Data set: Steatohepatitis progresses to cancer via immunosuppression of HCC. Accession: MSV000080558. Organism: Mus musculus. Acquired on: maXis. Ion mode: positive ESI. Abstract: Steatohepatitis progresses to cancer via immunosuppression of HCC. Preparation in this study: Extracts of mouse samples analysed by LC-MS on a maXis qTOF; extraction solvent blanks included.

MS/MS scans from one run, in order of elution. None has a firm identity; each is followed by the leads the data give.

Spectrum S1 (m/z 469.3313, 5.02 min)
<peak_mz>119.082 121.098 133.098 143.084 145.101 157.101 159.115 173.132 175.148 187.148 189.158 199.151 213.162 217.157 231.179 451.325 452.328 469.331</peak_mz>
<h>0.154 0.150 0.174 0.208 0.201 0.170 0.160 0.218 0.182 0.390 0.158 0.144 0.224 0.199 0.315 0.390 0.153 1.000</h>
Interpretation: Composition C30H45O4+; not identified further.

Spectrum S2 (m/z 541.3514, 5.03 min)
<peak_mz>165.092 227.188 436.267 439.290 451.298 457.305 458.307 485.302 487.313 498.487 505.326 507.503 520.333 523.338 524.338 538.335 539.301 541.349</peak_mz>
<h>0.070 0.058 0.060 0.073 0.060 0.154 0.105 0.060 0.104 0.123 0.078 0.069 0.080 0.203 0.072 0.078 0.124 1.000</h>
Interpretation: Tentative composition C28H49N2O8+. This scan alone may not settle the call.

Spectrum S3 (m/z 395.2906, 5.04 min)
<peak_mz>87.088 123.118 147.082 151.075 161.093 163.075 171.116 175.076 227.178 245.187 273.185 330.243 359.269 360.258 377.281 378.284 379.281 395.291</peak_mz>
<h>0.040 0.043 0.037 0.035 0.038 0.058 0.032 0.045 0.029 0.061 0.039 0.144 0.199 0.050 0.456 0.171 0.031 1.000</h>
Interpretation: Tentative composition C22H39N2O4+. This scan alone may not settle the call.

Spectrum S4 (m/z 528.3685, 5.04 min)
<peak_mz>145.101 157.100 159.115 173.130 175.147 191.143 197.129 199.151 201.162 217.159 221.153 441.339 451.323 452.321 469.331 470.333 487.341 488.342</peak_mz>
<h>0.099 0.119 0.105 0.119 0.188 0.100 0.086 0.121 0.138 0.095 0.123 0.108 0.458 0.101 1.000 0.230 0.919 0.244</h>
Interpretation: Tentative composition C32H50NO5+. This scan alone may not settle the call. Confidence 0.84.
Annotated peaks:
487.341: C30H47O5+ (loss of C2H3N)
469.331: C30H45O4+ (loss of C2H5NO)
221.153: C14H21O2+
201.162: C15H21+
191.143: C13H19O+
175.147: C13H19+
159.115: C12H15+
145.101: C11H13+

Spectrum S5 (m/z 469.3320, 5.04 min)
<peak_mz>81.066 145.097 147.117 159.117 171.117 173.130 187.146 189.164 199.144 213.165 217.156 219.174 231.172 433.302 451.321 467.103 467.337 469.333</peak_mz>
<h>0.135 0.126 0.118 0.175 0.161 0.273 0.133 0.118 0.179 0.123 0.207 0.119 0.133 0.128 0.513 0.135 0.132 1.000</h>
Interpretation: Mass differences fit H2O to 451.321. Low-mass fragments fit 171.117 C13H15+, 159.117 C12H15+.

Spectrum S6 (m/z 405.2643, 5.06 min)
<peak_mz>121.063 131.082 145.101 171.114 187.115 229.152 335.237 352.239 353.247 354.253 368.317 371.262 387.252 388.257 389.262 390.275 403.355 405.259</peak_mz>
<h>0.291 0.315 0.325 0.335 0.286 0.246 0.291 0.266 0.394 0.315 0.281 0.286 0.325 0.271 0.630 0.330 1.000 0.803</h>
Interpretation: Mass differences fit H2O to 387.252. Low-mass fragments fit 145.101 C11H13+.

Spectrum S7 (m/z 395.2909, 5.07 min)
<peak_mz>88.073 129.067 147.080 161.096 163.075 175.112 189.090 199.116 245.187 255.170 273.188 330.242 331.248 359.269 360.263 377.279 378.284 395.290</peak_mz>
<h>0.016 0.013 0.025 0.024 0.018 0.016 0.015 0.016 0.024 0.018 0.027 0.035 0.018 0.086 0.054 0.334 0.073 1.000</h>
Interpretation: Tentative composition C22H39N2O4+. This scan alone may not settle the call. Confidence 0.82.
Annotated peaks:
395.290: C22H39N2O4+ precursor
377.279: C22H37N2O3+ (loss of H2O)
359.269: C22H35N2O2+ (loss of 2 H2O)
330.242: C21H32NO2+ (loss of CH7NO2)
255.170: C13H23N2O3+
189.090: C12H13O2+
175.112: C12H15O+
163.075: C10H11O2+
161.096: C11H13O+
147.080: C10H11O+

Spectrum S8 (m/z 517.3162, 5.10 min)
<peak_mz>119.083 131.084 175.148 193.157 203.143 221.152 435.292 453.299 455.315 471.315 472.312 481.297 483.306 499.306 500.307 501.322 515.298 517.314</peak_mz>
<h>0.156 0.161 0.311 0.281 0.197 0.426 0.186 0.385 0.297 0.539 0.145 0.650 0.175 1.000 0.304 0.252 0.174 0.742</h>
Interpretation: Composition C30H45O7+; not identified further.

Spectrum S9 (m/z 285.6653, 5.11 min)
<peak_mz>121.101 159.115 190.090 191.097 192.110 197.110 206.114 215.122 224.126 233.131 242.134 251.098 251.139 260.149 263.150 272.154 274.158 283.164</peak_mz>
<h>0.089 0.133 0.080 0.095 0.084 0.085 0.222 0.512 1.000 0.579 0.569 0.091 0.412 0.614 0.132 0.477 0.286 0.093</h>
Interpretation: No confident match or formula.

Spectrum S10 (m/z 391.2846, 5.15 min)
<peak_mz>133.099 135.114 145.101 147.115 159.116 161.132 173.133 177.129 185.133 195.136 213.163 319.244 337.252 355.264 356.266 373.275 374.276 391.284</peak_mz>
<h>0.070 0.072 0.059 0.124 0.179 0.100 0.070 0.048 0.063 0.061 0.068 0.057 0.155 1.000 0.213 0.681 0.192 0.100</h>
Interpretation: Composition C24H39O4+; not identified further. This scan alone may not settle the call. Confidence 0.98.
Annotated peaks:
391.284: C24H39O4+ precursor
355.264: C24H35O2+ (loss of 2 H2O)
337.252: C24H33O+ (loss of 3 H2O)
213.163: C16H21+
173.133: C13H17+
161.132: C12H17+
159.116: C12H15+
145.101: C11H13+

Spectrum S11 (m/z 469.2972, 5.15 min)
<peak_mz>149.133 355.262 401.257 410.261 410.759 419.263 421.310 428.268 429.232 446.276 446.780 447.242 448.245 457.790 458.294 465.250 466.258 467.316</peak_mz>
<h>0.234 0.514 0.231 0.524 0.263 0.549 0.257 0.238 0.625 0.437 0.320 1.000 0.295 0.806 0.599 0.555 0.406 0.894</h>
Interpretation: Low-mass fragments fit 149.133 C11H17+.

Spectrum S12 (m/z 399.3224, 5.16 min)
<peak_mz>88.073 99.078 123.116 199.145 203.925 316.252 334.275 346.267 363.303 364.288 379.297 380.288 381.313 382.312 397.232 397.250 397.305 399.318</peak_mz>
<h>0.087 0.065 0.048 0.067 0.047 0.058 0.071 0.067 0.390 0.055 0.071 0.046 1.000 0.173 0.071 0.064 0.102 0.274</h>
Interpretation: Tentative composition C22H43N2O4+. This scan alone may not settle the call.

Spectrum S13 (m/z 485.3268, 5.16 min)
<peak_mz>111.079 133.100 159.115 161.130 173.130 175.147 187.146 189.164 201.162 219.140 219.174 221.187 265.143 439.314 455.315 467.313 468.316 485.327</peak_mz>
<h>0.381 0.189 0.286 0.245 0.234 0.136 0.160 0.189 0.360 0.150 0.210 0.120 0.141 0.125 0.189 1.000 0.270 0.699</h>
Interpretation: Composition C30H45O5+; not identified further. This scan alone may not settle the call.

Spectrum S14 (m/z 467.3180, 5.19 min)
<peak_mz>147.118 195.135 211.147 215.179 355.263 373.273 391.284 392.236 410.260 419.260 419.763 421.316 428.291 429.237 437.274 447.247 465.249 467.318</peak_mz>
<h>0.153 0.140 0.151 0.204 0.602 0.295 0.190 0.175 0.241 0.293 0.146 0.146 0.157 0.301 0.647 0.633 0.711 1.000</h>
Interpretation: Unknown.

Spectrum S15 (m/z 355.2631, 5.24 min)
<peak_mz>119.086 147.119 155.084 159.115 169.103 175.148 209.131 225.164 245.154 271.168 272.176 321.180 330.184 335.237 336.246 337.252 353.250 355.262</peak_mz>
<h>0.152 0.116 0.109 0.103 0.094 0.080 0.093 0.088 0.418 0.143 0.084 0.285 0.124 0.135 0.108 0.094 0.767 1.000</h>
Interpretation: Tentative composition C24H35O2+.

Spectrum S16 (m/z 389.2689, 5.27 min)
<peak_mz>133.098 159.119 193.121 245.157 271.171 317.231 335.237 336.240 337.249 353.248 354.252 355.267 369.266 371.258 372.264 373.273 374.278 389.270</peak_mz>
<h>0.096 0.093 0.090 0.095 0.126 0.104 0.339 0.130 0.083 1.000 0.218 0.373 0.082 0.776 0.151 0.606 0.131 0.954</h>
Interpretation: Composition C24H37O4+; not identified further. This scan alone may not settle the call. Confidence 0.97.
Annotated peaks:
389.270: C24H37O4+ precursor
372.264: C24H36O3+•
371.258: C24H35O3+ (loss of H2O)
353.248: C24H33O2+ (loss of 2 H2O)
335.237: C24H31O+ (loss of 3 H2O)
193.121: C12H17O2+
Ranked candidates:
23% 3,12-Diketocholanic acid, CC(CCC(=O)O)C1CCC2C3CCC4CC(=O)CCC4(C)C3CC(=O)C12C as [M+H]+
5% 7-Ketodeoxycholic acid, CC(CCC(=O)O)C1CCC2C3C(=O)CC4CC(O)CCC4(C)C3CC(O)C12C as [M+H-H2O]+
4% 3beta-Hydroxy-11-oxo-5beta-chol-8-en-24-oic Acid, CC(CCC(=O)O)C1CCC2C3=C(C(=O)CC21C)C1(C)CCC(O)CC1CC3 as [M+H]+
68% other

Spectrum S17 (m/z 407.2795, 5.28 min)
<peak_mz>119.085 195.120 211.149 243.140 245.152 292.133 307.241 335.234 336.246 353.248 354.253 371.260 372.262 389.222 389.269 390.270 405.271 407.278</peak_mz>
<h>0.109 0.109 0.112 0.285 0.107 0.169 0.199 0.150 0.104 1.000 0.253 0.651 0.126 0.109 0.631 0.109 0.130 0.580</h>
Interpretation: Composition C24H39O5+; not identified further. This scan alone may not settle the call.

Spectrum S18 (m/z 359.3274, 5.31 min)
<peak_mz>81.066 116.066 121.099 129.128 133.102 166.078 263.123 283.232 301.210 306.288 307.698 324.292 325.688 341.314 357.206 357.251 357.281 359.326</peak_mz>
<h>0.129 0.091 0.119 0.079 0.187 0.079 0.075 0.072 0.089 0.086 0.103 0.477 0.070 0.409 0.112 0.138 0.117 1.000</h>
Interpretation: Tentative composition C20H43N2O3+. This scan alone may not settle the call.

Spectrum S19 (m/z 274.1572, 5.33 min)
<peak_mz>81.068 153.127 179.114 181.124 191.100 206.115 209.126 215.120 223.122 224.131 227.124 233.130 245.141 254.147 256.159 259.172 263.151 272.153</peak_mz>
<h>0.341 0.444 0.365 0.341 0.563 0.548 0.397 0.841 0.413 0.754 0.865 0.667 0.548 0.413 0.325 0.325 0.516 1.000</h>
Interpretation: Low-mass fragments fit 153.127 C10H17O+.

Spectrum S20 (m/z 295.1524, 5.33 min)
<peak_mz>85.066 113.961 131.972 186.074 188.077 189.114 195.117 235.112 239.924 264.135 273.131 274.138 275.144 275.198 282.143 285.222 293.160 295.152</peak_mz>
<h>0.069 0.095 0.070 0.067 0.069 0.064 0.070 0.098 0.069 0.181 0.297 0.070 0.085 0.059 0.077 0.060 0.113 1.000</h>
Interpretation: Tentative composition C14H24NaO5+. This ion alone may not settle the call.

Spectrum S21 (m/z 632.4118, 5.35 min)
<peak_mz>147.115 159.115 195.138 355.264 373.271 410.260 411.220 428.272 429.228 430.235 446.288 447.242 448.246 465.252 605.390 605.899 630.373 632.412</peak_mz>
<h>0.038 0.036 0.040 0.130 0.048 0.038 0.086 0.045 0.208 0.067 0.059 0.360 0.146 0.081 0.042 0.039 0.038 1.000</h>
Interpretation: Not annotated.

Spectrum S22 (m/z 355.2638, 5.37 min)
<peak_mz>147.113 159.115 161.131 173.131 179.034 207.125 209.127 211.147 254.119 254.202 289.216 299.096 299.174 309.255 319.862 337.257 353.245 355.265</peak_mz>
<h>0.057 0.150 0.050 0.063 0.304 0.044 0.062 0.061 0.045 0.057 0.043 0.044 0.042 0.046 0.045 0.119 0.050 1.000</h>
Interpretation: Low-mass fragments fit 173.131 C13H17+, 161.131 C12H17+.

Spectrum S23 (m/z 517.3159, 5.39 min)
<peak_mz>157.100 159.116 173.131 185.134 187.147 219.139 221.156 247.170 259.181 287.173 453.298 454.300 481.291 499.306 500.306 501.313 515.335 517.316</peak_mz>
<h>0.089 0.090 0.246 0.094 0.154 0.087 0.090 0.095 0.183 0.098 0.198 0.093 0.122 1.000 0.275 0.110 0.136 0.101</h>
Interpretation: Composition C30H45O7+; not identified further. This scan alone may not settle the call. Confidence 0.95.
Annotated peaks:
517.316: C30H45O7+ precursor
499.306: C30H43O6+ (loss of H2O)
453.298: C29H41O4+ (loss of CH2O2 + H2O)
187.147: C14H19+
159.116: C12H15+

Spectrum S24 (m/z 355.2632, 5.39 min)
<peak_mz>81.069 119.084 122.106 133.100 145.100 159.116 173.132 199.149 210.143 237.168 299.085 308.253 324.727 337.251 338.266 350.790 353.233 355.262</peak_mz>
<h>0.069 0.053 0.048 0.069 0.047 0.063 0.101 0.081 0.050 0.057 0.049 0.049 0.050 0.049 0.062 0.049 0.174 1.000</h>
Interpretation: Tentative composition C24H35O2+.

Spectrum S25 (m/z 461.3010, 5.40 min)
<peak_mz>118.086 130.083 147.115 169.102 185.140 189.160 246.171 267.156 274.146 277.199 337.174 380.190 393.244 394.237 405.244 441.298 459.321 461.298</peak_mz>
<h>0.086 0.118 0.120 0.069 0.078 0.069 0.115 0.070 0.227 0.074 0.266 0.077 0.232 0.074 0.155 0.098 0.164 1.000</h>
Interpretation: Tentative composition C26H41N2O5+.
